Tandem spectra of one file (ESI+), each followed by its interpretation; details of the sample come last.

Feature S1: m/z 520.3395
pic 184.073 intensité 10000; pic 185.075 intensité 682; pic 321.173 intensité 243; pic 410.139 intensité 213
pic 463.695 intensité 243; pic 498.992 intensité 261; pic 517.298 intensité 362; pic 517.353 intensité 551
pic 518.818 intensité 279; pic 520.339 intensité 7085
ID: Ion C26H51NO7P+, likely [M+H]+ of C26H50NO7P; structure open. Class: Glycerophospholipids. tR 424 s.
Peak formulas, by exact mass: 520.339 C26H51NO7P+ precursor; 184.073 C5H15NO4P+

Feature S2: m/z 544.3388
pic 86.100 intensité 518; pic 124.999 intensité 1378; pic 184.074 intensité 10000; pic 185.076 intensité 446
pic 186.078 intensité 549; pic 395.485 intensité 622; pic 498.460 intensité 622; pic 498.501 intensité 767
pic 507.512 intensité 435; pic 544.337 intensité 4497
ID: Ion C28H51NO7P+, likely [M+H]+ of C28H50NO7P; structure open. Class: Glycerophospholipids. tR 427 s.
Peak formulas, by exact mass: 544.337 C28H51NO7P+ precursor; 124.999 C2H6O4P+

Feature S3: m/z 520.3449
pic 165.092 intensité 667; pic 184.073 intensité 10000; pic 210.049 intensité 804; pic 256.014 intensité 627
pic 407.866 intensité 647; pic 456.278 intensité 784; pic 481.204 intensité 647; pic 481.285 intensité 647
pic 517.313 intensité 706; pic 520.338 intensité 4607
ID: Tentatively the lipid LPC 18:2 (C26H50NO7P, [M+H]+). This scan alone may not settle the call. tR 427 s.
Peak formulas, by exact mass: 520.338 C26H51NO7P+ precursor; 184.073 C5H15NO4P+; 165.092 C10H13O2+

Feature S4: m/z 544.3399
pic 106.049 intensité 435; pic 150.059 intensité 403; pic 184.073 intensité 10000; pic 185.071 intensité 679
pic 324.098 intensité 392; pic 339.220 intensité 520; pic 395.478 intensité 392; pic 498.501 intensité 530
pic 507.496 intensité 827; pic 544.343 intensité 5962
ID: Ion C28H51NO7P+, likely [M+H]+ of C28H50NO7P; structure open. Class: Glycerophospholipids. tR 428 s.
Peak formulas, by exact mass: 544.343 C28H51NO7P+ precursor; 184.073 C5H15NO4P+; 106.049 C3H8NO3+

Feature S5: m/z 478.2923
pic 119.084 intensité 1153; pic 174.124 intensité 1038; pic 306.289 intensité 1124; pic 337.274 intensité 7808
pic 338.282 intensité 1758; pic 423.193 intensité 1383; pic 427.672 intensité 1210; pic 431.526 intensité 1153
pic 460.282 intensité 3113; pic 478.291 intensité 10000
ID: Tentative composition C23H45NO7P+. Class: Glycerophospholipids. tR 429 s.
Peak formulas, by exact mass: 478.291 C23H45NO7P+ precursor; 460.282 C23H43NO6P+ loss of H2O; 338.282 C17H41NO3P+; 337.274 C21H37O3+; 119.084 C9H11+

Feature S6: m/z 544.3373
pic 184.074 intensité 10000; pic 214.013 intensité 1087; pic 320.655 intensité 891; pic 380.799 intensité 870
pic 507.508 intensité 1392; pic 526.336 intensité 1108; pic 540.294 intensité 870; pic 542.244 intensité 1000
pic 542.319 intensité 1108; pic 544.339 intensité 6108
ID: Ion C28H51NO7P+, likely [M+H]+ of C28H50NO7P; structure open. This scan alone may not settle the call. tR 429 s.

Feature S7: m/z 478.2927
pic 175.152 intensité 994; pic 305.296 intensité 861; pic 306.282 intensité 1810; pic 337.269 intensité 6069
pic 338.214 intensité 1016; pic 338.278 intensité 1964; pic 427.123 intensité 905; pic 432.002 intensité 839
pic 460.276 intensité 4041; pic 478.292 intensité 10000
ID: Likely the lipid LPE 18:2 (C23H44NO7P, [M+H]+). tR 431 s.

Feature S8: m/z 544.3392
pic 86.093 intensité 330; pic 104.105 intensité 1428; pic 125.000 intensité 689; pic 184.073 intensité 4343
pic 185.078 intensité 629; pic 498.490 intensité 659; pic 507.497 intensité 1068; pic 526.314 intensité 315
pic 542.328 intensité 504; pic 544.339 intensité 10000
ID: Tentatively the lipid LPC 20:4 (C28H50NO7P, [M+H]+). tR 434 s.
Peak formulas, by exact mass: 544.339 C28H51NO7P+ precursor; 184.073 C5H15NO4P+; 125.000 C2H6O4P+

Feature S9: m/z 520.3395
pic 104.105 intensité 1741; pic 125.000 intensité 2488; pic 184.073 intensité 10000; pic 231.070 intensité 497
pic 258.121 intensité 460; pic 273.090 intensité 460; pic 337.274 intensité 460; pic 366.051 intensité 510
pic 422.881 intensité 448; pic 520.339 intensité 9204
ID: Tentatively the lipid LPC 18:2 (C26H50NO7P, [M+H]+). tR 435 s.
Peak formulas, by exact mass: 520.339 C26H51NO7P+ precursor; 337.274 C21H37O3+; 184.073 C5H15NO4P+; 125.000 C2H6O4P+; 104.105 C5H14NO+

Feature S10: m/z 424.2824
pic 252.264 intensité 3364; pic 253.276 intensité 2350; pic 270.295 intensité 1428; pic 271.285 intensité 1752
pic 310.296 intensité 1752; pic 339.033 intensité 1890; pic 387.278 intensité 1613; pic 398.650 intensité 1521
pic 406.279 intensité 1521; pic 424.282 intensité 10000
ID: Tentative composition C20H43NO6P+. This scan alone may not settle the call. tR 436 s.

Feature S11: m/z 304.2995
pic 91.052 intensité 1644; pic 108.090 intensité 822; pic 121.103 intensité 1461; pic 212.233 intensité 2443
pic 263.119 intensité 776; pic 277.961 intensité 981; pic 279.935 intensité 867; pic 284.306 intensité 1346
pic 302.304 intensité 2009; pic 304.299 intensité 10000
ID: Tentative composition C21H38N+. tR 437 s.

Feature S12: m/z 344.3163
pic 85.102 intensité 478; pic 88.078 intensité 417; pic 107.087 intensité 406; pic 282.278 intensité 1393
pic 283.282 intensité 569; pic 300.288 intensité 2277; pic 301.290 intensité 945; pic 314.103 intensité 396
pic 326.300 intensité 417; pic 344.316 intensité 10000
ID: Tentative composition C20H42NO3+. tR 438 s.

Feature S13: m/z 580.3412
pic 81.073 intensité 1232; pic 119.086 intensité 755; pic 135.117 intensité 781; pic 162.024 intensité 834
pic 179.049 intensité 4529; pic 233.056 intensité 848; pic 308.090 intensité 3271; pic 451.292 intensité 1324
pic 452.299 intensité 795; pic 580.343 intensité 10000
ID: Tentative composition C30H50N3O6S+. tR 439 s.
Possible structures for C30H49N3O6S [M+H]+ (probability): 0.38 CC(C)=CCCC(C)=CCCC(C)=CCCC(C)=CCSCC(NC(=O)CCC(N)C(=O)O)C(=O)NCC(=O)O; 0.14 CC(C)=CCCC(C)=CCCC(C)=CCCC(C)=CCNC(CCC(=O)NC(CS)C(=O)NCC(=O)O)C(=O)O; 0.48 none of these
Peak formulas, by exact mass: 580.343 C30H50N3O6S+ precursor; 135.117 C10H15+; 119.086 C9H11+

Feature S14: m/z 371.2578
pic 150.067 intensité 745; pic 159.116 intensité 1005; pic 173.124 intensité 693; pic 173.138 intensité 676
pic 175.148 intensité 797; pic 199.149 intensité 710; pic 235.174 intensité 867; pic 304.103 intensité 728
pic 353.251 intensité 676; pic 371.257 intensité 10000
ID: Tentative composition C24H35O3+. tR 439 s.

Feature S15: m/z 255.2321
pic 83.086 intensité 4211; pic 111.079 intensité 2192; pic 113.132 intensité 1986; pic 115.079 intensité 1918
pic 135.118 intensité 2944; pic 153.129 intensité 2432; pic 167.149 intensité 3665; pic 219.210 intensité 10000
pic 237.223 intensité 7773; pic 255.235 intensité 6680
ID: Tentative formulas, best first: C16H31O2+ (62% of fragment height). Under C16H31O2+: fragments: 237.223 C16H29O+, 219.210 C16H27+, 153.129 C10H17O+, 135.118 C10H15+, 113.132 C8H17+, 111.079 C7H11O+, 83.086 C6H11+. Mass differences fit H2O to 237.223, 2 H2O to 219.210. tR 440 s.

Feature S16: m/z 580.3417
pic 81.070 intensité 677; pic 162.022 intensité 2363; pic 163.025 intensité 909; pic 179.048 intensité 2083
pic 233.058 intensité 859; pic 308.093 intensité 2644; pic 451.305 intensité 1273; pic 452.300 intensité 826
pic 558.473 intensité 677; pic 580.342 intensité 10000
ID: Ion C30H50N3O6S+, likely [M+H]+ of C30H49N3O6S; structure open. tR 440 s.
Possible structures for C30H49N3O6S [M+H]+ (probability): 0.38 CC(C)=CCCC(C)=CCCC(C)=CCCC(C)=CCSCC(NC(=O)CCC(N)C(=O)O)C(=O)NCC(=O)O; 0.19 CC(C)=CCCC(C)=CCCC(C)=CCCC(C)=CCNC(CCC(=O)NC(CS)C(=O)NCC(=O)O)C(=O)O; 0.43 none of these
Peak formulas, by exact mass: 580.342 C30H50N3O6S+ precursor; 162.022 C5H8NO3S+; 81.070 C6H9+

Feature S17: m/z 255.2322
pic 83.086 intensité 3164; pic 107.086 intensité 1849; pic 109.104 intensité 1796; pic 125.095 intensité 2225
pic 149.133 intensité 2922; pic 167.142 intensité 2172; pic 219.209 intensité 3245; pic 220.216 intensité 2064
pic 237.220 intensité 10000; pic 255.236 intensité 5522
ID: Tentative formulas, best first: C16H31O2+ (55% of fragment height). Under C16H31O2+: peaks explained: 237.220 C16H29O+, 219.209 C16H27+, 167.142 C11H19O+, 125.095 C8H13O+, 107.086 C8H11+, 83.086 C6H11+. Mass differences fit H2O to 237.220. tR 442 s.

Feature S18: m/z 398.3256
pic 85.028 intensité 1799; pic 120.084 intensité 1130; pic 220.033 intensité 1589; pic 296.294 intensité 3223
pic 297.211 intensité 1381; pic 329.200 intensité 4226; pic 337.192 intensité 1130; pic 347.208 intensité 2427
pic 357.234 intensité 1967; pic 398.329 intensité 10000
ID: Tentative composition C23H44NO4+. This scan alone may not settle the call. Much of the strong signal is not assigned to this ion. tR 443 s.

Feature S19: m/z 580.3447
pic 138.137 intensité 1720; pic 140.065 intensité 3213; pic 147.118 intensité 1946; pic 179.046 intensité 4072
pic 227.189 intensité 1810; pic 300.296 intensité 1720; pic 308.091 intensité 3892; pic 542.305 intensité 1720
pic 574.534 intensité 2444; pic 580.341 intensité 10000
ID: Tentative composition C30H50N3O6S+. This scan alone may not settle the call. tR 444 s.
Possible structures for C30H49N3O6S [M+H]+ (probability): 0.24 CC(C)=CCCC(C)=CCCC(C)=CCCC(C)=CCNC(CCC(=O)NC(CS)C(=O)NCC(=O)O)C(=O)O; 0.14 CC(C)=CCCC(C)=CCCC(C)=CCCC(C)=CCSCC(NC(=O)CCC(N)C(=O)O)C(=O)NCC(=O)O; 0.62 none of these

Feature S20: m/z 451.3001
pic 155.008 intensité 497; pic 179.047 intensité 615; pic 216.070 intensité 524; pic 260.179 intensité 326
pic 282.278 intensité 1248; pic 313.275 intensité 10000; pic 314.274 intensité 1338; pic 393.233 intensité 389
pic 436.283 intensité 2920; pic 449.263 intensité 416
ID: Tentative composition C25H43N2O3S+. This scan alone may not settle the call. tR 445 s.
Possible structures for C25H42N2O3S [M+H]+ (probability): 0.27 S-[(2E,6E,10E)-geranylgeranyl]-cysteinylglycine, CC(C)=CCCC(C)=CCCC(C)=CCCC(C)=CCSCC(N)C(=O)NCC(=O)O; 0.73 none of these
Peak formulas, by exact mass: 313.275 C19H37O3+; 282.278 C18H36NO+; 216.070 C9H14NO3S+

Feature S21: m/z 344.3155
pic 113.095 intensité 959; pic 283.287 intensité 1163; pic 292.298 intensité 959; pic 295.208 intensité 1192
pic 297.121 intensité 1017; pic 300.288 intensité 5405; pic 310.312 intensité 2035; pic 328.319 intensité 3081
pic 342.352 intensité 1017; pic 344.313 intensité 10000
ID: Composition C20H42NO3+; not identified further. tR 446 s.

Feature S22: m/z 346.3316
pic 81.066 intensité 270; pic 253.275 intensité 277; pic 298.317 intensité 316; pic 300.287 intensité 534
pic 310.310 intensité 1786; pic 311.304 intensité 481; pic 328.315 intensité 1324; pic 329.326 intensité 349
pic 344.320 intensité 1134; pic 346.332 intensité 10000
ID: Tentative composition C20H44NO3+. tR 447 s.

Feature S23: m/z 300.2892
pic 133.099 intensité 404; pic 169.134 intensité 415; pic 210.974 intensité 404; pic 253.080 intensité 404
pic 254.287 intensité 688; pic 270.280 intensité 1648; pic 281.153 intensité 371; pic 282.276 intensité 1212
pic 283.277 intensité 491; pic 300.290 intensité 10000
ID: Ion C18H38NO2+, likely [M+H]+ of C18H37NO2; structure open. tR 447 s.

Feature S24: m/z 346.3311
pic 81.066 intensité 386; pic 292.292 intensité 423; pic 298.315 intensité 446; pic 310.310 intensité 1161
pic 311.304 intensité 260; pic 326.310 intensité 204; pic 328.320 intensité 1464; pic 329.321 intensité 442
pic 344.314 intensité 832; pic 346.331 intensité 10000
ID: Tentative composition C20H44NO3+. tR 448 s.

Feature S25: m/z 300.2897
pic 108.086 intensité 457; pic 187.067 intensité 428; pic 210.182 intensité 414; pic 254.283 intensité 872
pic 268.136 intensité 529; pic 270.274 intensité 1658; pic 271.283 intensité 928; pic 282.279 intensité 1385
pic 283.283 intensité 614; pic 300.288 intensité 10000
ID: Composition C18H38NO2+; not identified further. tR 448 s.

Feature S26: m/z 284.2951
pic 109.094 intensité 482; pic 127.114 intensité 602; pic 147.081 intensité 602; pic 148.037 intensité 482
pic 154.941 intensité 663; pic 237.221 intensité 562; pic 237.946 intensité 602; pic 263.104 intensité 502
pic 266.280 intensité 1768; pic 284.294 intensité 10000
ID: Tentative composition C18H38NO+. tR 448 s.

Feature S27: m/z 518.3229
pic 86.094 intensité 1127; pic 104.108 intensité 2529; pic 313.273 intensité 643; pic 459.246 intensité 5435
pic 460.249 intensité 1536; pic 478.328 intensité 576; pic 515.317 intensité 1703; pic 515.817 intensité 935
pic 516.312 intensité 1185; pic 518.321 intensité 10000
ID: Tentatively the lipid LPC 16:0 (C24H50NO7P, [M+Na]+). tR 449 s.
Peak formulas, by exact mass: 518.321 C24H50NNaO7P+ precursor; 459.246 C21H41NaO7P+ loss of C3H9N; 313.273 C19H37O3+; 104.108 C5H14NO+

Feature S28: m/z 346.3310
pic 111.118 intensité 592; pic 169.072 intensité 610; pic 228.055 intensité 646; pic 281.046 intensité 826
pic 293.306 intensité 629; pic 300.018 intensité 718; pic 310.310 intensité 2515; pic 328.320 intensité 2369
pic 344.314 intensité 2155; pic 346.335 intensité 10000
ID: Tentative composition C20H44NO3+. tR 450 s.

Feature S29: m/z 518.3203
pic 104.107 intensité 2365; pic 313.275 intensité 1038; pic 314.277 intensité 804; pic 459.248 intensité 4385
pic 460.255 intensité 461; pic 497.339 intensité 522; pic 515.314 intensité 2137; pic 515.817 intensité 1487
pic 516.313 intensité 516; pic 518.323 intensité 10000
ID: Tentatively the lipid LPC 16:0 (C24H50NO7P, [M+Na]+). tR 450 s.
Peak formulas, by exact mass: 518.323 C24H50NNaO7P+ precursor; 459.248 C21H41NaO7P+ loss of C3H9N; 313.275 C19H37O3+; 104.107 C5H14NO+

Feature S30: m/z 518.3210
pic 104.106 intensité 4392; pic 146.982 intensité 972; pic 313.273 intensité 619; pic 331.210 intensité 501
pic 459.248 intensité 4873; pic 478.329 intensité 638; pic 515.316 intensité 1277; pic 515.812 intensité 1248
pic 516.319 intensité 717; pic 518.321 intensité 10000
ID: Tentatively the lipid LPC 16:0 (C24H50NO7P, [M+Na]+). tR 451 s.
Peak formulas, by exact mass: 518.321 C24H50NNaO7P+ precursor; 459.248 C21H41NaO7P+ loss of C3H9N; 313.273 C19H37O3+; 104.106 C5H14NO+

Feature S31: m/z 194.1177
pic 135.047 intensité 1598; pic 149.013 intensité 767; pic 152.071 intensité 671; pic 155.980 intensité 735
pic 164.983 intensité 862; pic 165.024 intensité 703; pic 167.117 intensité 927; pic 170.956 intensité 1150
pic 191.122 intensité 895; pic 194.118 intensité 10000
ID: Tentative composition C11H16NO2+. tR 455 s.

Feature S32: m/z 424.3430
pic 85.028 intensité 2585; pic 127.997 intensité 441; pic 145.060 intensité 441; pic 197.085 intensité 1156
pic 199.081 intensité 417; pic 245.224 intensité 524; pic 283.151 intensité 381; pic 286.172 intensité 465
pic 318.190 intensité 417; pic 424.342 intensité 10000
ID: Tentative composition C25H46NO4+. This scan alone may not settle the call. tR 456 s.

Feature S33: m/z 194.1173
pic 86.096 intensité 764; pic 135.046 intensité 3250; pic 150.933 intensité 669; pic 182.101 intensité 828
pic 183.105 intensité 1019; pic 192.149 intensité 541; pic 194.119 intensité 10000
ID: Composition C11H16NO2+; not identified further. This scan alone may not settle the call. tR 462 s.

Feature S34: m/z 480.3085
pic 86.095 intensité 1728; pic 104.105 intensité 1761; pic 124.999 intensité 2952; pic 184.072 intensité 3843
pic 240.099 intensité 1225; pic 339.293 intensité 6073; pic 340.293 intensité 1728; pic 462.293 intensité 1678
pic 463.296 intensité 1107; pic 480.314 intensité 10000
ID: Mass differences fit C2H8NO4P to 339.293. tR 464 s.

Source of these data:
Species: Mus musculus
Acquired on: maXis
Preparation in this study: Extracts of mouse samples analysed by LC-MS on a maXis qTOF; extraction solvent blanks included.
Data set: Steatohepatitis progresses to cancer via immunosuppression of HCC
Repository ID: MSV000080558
